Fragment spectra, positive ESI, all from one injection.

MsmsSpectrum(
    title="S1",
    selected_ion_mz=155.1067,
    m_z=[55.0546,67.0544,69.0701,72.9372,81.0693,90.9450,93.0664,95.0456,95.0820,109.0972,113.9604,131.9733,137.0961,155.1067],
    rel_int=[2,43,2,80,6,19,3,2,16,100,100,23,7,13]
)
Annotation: Ion C9H15O2+, likely [M+H]+ of C9H14O2; structure open. Much of the strong signal is not assigned to this ion. Observed at 10.4 min.

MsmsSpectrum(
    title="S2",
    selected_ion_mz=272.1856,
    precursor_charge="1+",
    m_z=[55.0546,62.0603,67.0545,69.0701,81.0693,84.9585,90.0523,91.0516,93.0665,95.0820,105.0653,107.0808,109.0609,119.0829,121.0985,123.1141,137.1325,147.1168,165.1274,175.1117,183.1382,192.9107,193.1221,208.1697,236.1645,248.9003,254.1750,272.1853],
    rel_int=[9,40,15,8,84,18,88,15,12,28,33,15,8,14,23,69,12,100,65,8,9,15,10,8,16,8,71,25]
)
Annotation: Composition C14H26NO4+; not identified further. A better scan would help confirm this. Observed at 10.7 min.

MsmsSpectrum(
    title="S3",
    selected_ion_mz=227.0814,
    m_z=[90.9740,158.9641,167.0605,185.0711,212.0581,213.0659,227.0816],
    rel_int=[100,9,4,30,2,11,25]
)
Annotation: Tentative composition C13H11N2O2+. This spectrum alone may not be enough to confirm it. Much of the strong signal is not assigned to this ion. Observed at 10.6 min.

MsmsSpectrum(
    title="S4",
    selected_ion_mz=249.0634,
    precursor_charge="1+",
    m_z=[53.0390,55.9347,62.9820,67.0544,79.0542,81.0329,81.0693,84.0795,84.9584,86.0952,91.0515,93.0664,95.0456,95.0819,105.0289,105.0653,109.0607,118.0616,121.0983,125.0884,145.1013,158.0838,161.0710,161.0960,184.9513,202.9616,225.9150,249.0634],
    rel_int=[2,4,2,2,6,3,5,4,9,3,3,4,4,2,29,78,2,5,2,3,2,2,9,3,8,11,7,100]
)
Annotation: Fragments with one fitting formula: 105.0653 C3H9N2O2+, 81.0693 C6H9+, 79.0542 C6H7+. No formula scored well. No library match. Observed at 10.5 min.

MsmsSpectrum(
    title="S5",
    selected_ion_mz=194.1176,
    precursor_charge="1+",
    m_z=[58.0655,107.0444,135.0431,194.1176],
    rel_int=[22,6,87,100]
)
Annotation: Tentatively (4-carboxyphenyl)methyl-trimethylazanium, C[N+](C)(C)Cc1ccc(C(=O)O)cc1 (C11H16NO2, [M]+). Observed at 10.5 min.
Possible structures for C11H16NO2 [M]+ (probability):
  (4-carboxyphenyl)methyl-trimethylazanium, C[N+](C)(C)Cc1ccc(C(=O)O)cc1 58%
  (3-carboxyphenyl)methyl-trimethylazanium, C[N+](C)(C)Cc1cccc(C(=O)O)c1 6%
  not listed 36%
Peak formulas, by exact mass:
  194.1176 = precursor
  135.0431 = C8H7O2+
  58.0655 = C3H8N+

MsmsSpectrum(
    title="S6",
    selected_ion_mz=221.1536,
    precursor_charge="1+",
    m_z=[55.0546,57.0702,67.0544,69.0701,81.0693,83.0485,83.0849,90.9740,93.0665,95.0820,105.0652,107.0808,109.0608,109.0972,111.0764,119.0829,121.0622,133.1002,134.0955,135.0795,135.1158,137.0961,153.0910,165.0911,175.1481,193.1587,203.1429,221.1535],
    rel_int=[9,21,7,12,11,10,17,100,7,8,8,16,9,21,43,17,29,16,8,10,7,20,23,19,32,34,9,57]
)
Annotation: Tentative composition C14H21O2+. This spectrum alone may not be enough to confirm it. Observed at 10.2 min.

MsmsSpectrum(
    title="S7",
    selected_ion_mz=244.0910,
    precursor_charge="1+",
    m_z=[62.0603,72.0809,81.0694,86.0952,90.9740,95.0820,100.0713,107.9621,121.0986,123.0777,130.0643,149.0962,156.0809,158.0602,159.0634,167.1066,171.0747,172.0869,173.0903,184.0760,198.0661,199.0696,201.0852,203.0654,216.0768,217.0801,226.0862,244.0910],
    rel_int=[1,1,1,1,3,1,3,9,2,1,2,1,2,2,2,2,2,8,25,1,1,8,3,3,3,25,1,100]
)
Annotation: Tentative composition C12H11N4O2+. What was isolated is the M+1 isotope of that ion. Observed at 10.3 min.

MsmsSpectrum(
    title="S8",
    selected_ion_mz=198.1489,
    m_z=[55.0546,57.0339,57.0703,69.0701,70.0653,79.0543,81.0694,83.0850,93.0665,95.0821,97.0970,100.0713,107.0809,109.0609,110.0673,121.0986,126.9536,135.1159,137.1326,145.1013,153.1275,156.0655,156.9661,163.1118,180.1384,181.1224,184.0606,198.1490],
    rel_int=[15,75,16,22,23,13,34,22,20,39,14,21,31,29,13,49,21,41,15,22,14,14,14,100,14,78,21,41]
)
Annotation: Composition C11H20NO2+; not identified further. Another ion of the same compound would help confirm this. Observed at 10.2 min.

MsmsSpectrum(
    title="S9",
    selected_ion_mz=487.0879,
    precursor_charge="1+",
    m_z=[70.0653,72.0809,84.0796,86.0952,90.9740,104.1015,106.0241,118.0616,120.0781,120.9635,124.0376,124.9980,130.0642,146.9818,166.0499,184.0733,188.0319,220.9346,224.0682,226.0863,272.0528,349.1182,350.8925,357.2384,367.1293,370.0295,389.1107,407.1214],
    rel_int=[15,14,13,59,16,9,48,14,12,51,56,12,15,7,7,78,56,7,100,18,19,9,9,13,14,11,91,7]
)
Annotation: Tentatively O=C(OCC1OC(n2ccc3ccccc32)C(O)C(OP(=O)(O)O)C1O)c1cccnc1 (C20H21N2O9P, [M+Na]+). Class: Indoles and derivatives. Another ion of the same compound would help confirm this. Observed at 10.3 min.
Peak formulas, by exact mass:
  272.0528 = C14H10NO5+
  224.0682 = C14H10NO2+
  130.0642 = C9H8N+
  124.0376 = C6H6NO2+
  120.0781 = C6H11NNa+
  118.0616 = C6H9NNa+
  86.0952 = C5H12N+
  84.0796 = C5H10N+
  72.0809 = C4H10N+
  70.0653 = C4H8N+

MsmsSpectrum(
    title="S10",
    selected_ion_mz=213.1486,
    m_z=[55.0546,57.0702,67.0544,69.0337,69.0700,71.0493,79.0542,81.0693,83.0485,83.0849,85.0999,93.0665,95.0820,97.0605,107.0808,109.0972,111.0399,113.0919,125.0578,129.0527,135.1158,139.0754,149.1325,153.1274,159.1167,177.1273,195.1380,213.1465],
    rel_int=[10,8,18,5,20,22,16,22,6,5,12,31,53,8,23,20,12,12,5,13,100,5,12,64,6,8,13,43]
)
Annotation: Composition C12H21O3+; not identified further. Another ion of the same compound would help confirm this. Observed at 10.7 min.

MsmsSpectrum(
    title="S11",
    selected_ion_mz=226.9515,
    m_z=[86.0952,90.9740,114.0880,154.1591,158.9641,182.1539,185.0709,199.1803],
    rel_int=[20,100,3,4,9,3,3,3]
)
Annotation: Reads as salt cluster ion (C3H3O6Na4+). Observed at 10.7 min.

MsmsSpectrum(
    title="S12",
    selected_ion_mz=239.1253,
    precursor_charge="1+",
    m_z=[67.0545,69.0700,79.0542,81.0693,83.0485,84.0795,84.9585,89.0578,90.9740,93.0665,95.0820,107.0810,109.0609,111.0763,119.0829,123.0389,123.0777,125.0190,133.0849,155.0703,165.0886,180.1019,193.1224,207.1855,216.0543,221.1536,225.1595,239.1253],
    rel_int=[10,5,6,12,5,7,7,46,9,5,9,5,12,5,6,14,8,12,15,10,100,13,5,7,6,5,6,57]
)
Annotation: Fragments with one fitting formula: 133.0849 C6H13O3+, 81.0693 C6H9+. No formula scored well. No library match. Observed at 10.6 min.

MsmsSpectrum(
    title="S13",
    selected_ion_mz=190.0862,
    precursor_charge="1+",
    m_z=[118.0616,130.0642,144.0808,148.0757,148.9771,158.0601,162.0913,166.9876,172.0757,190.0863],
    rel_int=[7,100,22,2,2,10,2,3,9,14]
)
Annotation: Tentative composition C11H12NO2+. Possibly formed in the source. Observed at 10.3 min.
Peak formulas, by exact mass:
  190.0863 = precursor
  130.0642 = C9H8N+

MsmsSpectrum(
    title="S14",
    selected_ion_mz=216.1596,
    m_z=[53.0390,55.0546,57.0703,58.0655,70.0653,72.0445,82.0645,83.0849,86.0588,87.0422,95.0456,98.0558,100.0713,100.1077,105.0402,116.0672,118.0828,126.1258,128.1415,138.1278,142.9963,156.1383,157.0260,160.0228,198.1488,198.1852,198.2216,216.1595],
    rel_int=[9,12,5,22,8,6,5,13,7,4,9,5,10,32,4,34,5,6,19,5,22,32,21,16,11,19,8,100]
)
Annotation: Ion C11H22NO3+, likely [M+H]+ of C11H21NO3; structure open. Observed at 10.2 min.

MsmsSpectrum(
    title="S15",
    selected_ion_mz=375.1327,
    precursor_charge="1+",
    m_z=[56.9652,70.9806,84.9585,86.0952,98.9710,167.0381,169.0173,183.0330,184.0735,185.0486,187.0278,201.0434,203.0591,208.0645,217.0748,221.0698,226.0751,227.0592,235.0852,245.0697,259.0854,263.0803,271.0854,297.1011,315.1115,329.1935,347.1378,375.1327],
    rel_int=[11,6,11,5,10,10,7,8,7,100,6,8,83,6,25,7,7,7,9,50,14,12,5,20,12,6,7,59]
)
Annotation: Reads as metal adduct ion. Observed at 10.5 min.

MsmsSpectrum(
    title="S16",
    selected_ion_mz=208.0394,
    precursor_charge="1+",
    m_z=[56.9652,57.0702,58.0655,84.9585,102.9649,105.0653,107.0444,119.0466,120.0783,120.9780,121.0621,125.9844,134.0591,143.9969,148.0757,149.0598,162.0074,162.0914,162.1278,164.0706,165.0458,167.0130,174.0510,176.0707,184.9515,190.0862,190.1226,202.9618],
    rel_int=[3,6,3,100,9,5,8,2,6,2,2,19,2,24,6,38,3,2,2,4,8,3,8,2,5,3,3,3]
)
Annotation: Reads as inorganic or metal-containing ion. Observed at 10.3 min.

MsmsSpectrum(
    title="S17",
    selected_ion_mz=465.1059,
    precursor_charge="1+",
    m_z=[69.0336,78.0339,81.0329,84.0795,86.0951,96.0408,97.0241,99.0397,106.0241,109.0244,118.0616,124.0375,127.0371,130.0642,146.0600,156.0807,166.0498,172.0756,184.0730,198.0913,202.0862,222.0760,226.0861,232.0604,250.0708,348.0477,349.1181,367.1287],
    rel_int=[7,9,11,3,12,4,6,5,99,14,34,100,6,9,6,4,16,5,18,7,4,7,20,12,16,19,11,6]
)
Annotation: [M+H]+ of C20H21N2O9P; a weak lead is O=C(OCC1OC(n2ccc3ccccc32)C(O)C(OP(=O)(O)O)C1O)c1cccnc1 or something close to it. Class: Indoles and derivatives. Observed at 10.4 min.
Possible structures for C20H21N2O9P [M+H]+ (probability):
  O=C(OCC1OC(n2ccc3ccccc32)C(O)C(OP(=O)(O)O)C1O)c1cccnc1 40%
  not listed 60%
Peak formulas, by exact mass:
  349.1181 = C18H22O5P+
  348.0477 = C19H10NO6+
  146.0600 = C9H8NO+
  130.0642 = C9H8N+
  124.0375 = C6H6NO2+
  86.0951 = C5H12N+
  81.0329 = C5H5O+
  78.0339 = C5H4N+
  69.0336 = C4H5O+

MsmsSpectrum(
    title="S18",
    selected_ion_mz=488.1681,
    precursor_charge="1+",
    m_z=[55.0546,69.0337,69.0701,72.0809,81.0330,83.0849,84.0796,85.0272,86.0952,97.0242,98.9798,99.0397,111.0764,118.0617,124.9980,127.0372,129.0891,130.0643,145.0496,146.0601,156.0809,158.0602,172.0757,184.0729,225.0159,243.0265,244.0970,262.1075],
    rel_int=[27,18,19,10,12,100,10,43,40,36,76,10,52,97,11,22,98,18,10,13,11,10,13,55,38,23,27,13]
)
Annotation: Fragments with one fitting formula: 145.0496 C7H5N4+, 130.0643 C9H8N+, 83.0849 C6H11+, 81.0330 C5H5O+. Possible markers: 130.0643 (indole methylene). No formula scored well. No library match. Observed at 10.6 min.

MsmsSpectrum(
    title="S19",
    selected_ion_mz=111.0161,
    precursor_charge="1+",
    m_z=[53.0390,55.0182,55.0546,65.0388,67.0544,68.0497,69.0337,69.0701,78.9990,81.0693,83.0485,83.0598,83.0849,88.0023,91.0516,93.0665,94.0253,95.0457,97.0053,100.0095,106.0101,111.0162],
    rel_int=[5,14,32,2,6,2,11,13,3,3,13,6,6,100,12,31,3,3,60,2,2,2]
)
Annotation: No formula scored well. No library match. Observed at 10.6 min.

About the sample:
Sample origin: Caenorhabditis elegans
Mass spectrometer: Q Exactive HF
Study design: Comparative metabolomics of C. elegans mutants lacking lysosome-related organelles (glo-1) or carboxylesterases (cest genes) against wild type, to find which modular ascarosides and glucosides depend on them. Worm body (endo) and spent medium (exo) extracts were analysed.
Material: worm body (endo-metabolome)
Genotype: cest-33 mutant
Method: positive ion mode
Study: Modular metabolite assembly in C. elegans depends on carboxylesterases and formation of lysosome-related organelles
MassIVE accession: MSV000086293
